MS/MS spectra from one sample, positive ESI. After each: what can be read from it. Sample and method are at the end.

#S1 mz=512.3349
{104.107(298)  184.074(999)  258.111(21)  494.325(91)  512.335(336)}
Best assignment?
Peaks explained: 184.074 C5H15NO4P+, 104.107 C5H14NO+. Tentatively the lipid LPC 16:0;O (C24H50NO8P, [M+H]+). (p = 0.99). Observed at 3.5 min.

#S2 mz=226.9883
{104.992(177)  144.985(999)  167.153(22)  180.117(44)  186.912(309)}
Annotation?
Probably not a sample metabolite as such: salt cluster ion, C4H7O5Na4+. (p = 0.97). Observed at 2.7 min.

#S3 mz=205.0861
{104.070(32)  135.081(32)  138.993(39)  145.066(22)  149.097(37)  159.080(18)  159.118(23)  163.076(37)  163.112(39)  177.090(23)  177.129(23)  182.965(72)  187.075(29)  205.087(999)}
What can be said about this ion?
Losses from the precursor: H2O to 187.075, CO to 177.090, C2H2O to 163.076, C2H4O2 to 145.066. The ion is C12H13O3+. This scan alone may not settle the call. Observed at 3.7 min.

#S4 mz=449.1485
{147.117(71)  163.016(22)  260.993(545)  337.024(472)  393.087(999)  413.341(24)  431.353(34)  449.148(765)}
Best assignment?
Losses from the precursor: C4H8 to 393.087. Tentative formulas, best first: C20H25N4O6S+, score 0.52; C19H31O8P2+, score 0.27; C24H27NaO5P+, score 0.13. The first would be C20H24N4O6S as [M+H]+. Under C20H25N4O6S+: main product ions: 393.087 C16H17N4O6S+, 337.024 C12H9N4O6S+, 260.993 C6H5N4O6S+, 147.117 C11H15+. Observed at 5.0 min.

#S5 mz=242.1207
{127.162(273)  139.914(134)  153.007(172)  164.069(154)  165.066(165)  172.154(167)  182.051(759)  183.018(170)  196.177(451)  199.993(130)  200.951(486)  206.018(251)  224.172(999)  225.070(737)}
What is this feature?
Best ion formula, uncertain: C12H20NO2S+. This scan alone may not settle the call. Some main peaks are unassigned, so the spectrum may be mixed. Observed at 4.9 min.

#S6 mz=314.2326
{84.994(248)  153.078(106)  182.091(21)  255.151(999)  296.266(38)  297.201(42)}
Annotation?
Best ion formula, uncertain: C17H32NO4+. This scan alone may not settle the call. Some main peaks are unassigned, so the spectrum may be mixed. Observed at 3.2 min.

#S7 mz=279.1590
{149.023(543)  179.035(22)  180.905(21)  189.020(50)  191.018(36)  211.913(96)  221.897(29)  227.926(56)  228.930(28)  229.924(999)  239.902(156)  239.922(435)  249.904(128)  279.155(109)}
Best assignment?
Best ion formula, uncertain: C16H23O4+. Some main peaks are unassigned, so the spectrum may be mixed. Observed at 2.9 min.

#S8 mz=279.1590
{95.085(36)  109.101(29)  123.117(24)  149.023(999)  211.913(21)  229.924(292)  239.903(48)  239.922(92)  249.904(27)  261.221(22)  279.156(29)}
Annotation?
C16H23O4+; most likely C16H22O4 as [M+H]+. No structure assigned. This scan alone may not settle the call. (p = 0.78). Observed at 4.8 min.
Chance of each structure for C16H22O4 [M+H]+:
Dibutyl phthalate, CCCCOC(=O)c1ccccc1C(=O)OCCCC (12%)
Diisobutyl phthalate, CC(C)COC(=O)c1ccccc1C(=O)OCC(C)C (5%)
MEHP, CCCCC(CC)COC(=O)c1ccccc1C(=O)O (4%)
Octyl hydrogen phthalate, CCCCCCCCOC(=O)c1ccccc1C(=O)O (4%)
not listed (75%)

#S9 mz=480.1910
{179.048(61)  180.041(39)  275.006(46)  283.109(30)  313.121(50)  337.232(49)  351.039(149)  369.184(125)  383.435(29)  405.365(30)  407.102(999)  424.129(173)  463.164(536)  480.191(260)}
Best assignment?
Losses from the precursor: NH3 to 463.164, C4H8 to 424.129. Observed at 4.4 min.

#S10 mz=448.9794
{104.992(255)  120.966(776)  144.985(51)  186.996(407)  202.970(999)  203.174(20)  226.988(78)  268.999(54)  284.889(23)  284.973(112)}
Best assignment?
Likely inorganic or metal-containing ion. (p = 0.80). Observed at 2.7 min.

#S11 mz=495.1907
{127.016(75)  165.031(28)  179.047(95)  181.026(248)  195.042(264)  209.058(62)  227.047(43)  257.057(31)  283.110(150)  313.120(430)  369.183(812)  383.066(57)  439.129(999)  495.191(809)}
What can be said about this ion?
Losses from the precursor: C4H8 to 439.129. Tentative formulas, best first: C21H37O9P2+, score 0.60. The first would be C21H36O9P2 as [M+H]+. Under C21H37O9P2+: assigned ions: 439.129 C17H29O9P2+, 369.183 C19H30O5P+, 313.120 C15H22O5P+. Observed at 4.2 min.

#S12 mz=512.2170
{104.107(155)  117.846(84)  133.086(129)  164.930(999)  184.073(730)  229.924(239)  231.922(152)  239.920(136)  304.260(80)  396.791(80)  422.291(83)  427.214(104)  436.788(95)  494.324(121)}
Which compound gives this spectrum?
Small ions: 133.086 C6H13O3+, 104.107 C5H14NO+. Observed at 4.5 min.

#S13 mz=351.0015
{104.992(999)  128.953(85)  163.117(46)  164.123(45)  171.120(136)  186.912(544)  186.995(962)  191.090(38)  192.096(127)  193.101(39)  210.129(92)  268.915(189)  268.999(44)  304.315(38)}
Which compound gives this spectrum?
Probably not a sample metabolite as such: salt cluster ion, C8H12O8Na5+. (p = 0.97). Observed at 2.8 min.

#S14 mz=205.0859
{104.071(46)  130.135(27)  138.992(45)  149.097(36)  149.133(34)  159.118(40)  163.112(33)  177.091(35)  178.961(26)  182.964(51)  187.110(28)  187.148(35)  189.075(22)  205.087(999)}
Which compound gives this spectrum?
Losses from the precursor: CO to 177.091. Best ion formula, uncertain: C12H13O3+. This scan alone may not settle the call. Observed at 4.3 min.

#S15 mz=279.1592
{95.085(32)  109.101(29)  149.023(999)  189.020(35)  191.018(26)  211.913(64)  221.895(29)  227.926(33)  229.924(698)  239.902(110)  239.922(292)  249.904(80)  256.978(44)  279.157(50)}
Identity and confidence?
[M+H]+ of C16H22O4; a weak lead is Dibutyl phthalate, CCCCOC(=O)c1ccccc1C(=O)OCCCC or something close to it. Observed at 3.7 min.

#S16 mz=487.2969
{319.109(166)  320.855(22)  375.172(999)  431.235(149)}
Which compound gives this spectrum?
Losses from the precursor: C4H8 to 431.235. Assigned ions: 431.235 C25H36O4P+, 375.172 C21H28O4P+, 319.109 C17H20O4P+. [M+H]+ of C29H43O4P; best candidate, uncertain: CC(C)(C)c1cc2c(c(C(C)(C)C)c1)OP(=O)(O)Oc1c(cc(C(C)(C)C)cc1C(C)(C)C)C2. (p = 0.53). Observed at 5.2 min.
Chance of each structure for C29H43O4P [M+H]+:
CC(C)(C)c1cc2c(c(C(C)(C)C)c1)OP(=O)(O)Oc1c(cc(C(C)(C)C)cc1C(C)(C)C)C2 (53%)
CC(C)(C)c1ccc2c(C(C)(C)C)c1Cc1c(C(C)(C)C)ccc(c1C(C)(C)C)OP(=O)(O)O2 (4%)
COP1(=O)Oc2c(cc(C(C)(C)C)cc2C(C)(C)C)-c2cc(C(C)(C)C)cc(C(C)(C)C)c2O1 (4%)
CC(C)(C)c1cc2c(c(C(C)(C)C)c1)Cc1c(cc(C(C)(C)C)cc1C(C)(C)C)OP(=O)(O)O2 (4%)
not listed (35%)

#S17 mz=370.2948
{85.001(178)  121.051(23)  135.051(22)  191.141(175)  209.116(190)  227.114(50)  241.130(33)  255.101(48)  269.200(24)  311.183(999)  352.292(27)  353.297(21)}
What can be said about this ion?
Best ion formula, uncertain: C21H40NO4+. This scan alone may not settle the call. Some main peaks are unassigned, so the spectrum may be mixed. Observed at 5.1 min.

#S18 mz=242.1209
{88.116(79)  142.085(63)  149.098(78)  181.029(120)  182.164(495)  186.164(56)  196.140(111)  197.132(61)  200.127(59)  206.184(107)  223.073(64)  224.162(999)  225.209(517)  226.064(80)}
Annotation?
Best ion formula, uncertain: C12H20NO2S+. This scan alone may not settle the call. Some main peaks are unassigned, so the spectrum may be mixed. Observed at 3.5 min.

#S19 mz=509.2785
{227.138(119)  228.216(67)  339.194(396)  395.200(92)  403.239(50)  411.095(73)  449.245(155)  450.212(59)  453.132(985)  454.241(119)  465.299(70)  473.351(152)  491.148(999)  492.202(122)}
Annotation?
The ion is C29H43NaO4P+. This ion alone may not settle the call. Some main peaks are unassigned, so the spectrum may be mixed. Observed at 5.4 min.

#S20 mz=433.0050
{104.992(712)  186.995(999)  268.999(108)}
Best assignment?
Probably not a sample metabolite as such: salt cluster ion, C10H15O10Na6+. (p = 0.87). Observed at 2.6 min.

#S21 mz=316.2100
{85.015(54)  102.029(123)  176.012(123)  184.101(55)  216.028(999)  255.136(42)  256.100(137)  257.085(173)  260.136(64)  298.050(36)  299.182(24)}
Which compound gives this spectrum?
Best ion formula, uncertain: C16H30NO5+. This scan alone may not settle the call. Some main peaks are unassigned, so the spectrum may be mixed. Observed at 3.1 min.

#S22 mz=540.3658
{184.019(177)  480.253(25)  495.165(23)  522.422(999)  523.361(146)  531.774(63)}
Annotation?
The ion is C26H55NO8P+. This scan alone may not settle the call. Some main peaks are unassigned, so the spectrum may be mixed. Observed at 4.8 min.

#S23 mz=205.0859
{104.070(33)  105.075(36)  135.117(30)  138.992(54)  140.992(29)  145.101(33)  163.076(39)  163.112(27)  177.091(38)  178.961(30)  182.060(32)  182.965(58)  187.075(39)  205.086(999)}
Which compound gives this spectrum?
Losses from the precursor: H2O to 187.075, CO to 177.091, C2H2O to 163.076. Best ion formula, uncertain: C12H13O3+. This scan alone may not settle the call. Observed at 3.3 min.

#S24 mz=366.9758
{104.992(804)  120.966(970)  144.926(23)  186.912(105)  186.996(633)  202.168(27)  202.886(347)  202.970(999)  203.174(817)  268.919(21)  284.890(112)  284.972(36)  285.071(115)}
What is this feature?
Probably not a sample metabolite as such: salt cluster ion, C8H12O8Na4K+. (p = 0.72). Observed at 2.7 min.

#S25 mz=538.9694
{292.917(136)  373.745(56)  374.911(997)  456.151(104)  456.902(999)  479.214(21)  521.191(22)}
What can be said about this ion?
Likely inorganic or metal-containing ion. This scan alone may not settle the call. (p = 0.74). Observed at 2.8 min.

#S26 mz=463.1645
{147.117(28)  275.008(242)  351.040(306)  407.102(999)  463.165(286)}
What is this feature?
Losses from the precursor: C4H8 to 407.102. Tentative formulas, best first: C20H33O8P2+, score 0.17. Observed at 4.3 min.

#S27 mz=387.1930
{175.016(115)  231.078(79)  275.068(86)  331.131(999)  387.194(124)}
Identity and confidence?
Losses from the precursor: C4H8 to 331.131. Best ion formula, uncertain: C22H23N6O+. Possibly formed in the source. (p = 0.61). Observed at 4.6 min.

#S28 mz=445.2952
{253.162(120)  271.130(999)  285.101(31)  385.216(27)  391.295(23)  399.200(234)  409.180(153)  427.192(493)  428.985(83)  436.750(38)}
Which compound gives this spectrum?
The ion is C27H41O5+. This scan alone may not settle the call. Some main peaks are unassigned, so the spectrum may be mixed. Observed at 3.7 min.

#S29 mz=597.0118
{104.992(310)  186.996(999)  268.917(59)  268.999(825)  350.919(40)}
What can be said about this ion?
Probably not a sample metabolite as such: salt cluster ion, C14H21O14Na8+. (p = 0.94). Observed at 2.7 min.

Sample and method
Species: Homo sapiens
Mass spectrometer: LTQ Velos ETD
Material: blood plasma
Clinical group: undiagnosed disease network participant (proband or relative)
Method: LC-MS/MS lipidomics positive mode
Dataset: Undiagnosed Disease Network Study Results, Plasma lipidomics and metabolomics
